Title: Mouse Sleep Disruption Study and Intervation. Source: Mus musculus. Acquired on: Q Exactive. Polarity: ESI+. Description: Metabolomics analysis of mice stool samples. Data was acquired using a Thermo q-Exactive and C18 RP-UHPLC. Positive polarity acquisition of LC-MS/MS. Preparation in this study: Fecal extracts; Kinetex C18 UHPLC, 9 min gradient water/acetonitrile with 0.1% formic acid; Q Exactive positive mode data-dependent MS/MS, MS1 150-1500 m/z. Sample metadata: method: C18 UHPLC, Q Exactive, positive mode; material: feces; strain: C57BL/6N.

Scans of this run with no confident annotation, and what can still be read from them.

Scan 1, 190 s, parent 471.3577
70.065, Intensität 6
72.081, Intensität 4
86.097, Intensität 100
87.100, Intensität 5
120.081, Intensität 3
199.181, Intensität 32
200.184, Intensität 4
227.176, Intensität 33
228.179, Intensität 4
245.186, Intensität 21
Ranked ion formulas (unconfirmed): C29H47N2O3+ (79% of fragment height). Top candidate: [M+H]+ of C29H46N2O3. Assuming C29H47N2O3+: main product ions: 245.186 C12H25N2O3+, 227.176 C12H23N2O2+, 199.181 C11H23N2O+, 86.097 C5H12N+, 72.081 C4H10N+, 70.065 C4H8N+.

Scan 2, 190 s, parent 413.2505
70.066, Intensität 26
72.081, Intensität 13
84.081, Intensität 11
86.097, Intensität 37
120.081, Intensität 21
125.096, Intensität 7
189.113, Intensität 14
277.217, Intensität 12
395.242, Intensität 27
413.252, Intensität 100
Low-mass fragments fit 86.097 C5H12N+, 84.081 C5H10N+, 72.081 C4H10N+, 70.066 C4H8N+. Often a marker: 86.097 (leucine or isoleucine immonium), 84.081 (lysine or pipecolate immonium), 70.066 (proline immonium); isomers are possible.

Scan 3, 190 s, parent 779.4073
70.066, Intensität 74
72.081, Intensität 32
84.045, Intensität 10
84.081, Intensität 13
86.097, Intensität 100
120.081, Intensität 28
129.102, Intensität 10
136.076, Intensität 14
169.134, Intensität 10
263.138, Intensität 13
Low-mass fragments fit 136.076 C8H10NO+, 86.097 C5H12N+, 84.081 C5H10N+, 84.045 C4H6NO+, 72.081 C4H10N+, 70.066 C4H8N+. Often a marker: 86.097 (leucine or isoleucine immonium), 70.066 (proline immonium); isomers are possible.

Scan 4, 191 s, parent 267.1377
107.049, Intensität 100 C7H7O+
108.053, Intensität 7
121.065, Intensität 9 C8H9O+
133.065, Intensität 31 C9H9O+
135.081, Intensität 5 C9H11O+
147.081, Intensität 20 C10H11O+
159.081, Intensität 18 C11H11O+
173.096, Intensität 7 C12H13O+
253.119, Intensität 6
267.137, Intensität 27 C18H19O2+ precursor
Likely formula C18H18O2 ([M+H]+, ion C18H19O2+). (p = 0.78).
Ranked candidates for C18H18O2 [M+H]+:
  4b,5,6,10b,11,12-hexahydrochrysene-2,8-diol, Oc1ccc2c(c1)CCC1c3ccc(O)cc3CCC21, p=8%
  Oc1ccc2c(c1)CCC1(C2)Cc2ccc(O)cc2C1, p=5%
  Oc1ccc2c(c1)CC1(CC2)Cc2ccc(O)cc2C1, p=4%
  none of these, p=83%

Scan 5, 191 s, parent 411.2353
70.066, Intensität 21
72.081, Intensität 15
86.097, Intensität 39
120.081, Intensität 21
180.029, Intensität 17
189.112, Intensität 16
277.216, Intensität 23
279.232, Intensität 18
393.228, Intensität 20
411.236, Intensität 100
Low-mass fragments fit 86.097 C5H12N+, 72.081 C4H10N+, 70.066 C4H8N+. Often a marker: 86.097 (leucine or isoleucine immonium), 70.066 (proline immonium); isomers are possible.

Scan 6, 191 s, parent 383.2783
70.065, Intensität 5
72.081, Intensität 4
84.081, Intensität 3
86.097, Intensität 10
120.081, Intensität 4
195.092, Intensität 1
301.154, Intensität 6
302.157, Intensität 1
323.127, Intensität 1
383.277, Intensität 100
Low-mass fragments fit 86.097 C5H12N+, 84.081 C5H10N+, 72.081 C4H10N+, 70.065 C4H8N+. Often a marker: 86.097 (leucine or isoleucine immonium), 84.081 (lysine or pipecolate immonium), 70.065 (proline immonium); isomers are possible.

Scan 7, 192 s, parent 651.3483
70.066, Intensität 51 C4H8N+
72.081, Intensität 30 C4H10N+
84.045, Intensität 10 C4H6NO+
84.081, Intensität 12 C5H10N+
86.097, Intensität 100 C5H12N+
120.081, Intensität 31
129.103, Intensität 11
136.076, Intensität 12 C8H10NO+
229.155, Intensität 17 C11H21N2O3+
242.150, Intensität 16 C11H20N3O3+
Likely formula C34H46N6O7 ([M+H]+, ion C34H47N6O7+). This scan alone may not settle the call. (p = 0.72)

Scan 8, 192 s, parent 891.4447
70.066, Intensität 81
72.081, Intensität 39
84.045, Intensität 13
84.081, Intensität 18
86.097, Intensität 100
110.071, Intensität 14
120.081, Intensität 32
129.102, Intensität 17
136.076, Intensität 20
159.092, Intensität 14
Low-mass fragments fit 159.092 C10H11N2+, 136.076 C8H10NO+, 110.071 C5H8N3+, 86.097 C5H12N+, 84.081 C5H10N+, 84.045 C4H6NO+, 72.081 C4H10N+, 70.066 C4H8N+. Often a marker: 136.076 (tyrosine immonium), 86.097 (leucine or isoleucine immonium), 84.081 (lysine or pipecolate immonium); isomers are possible.
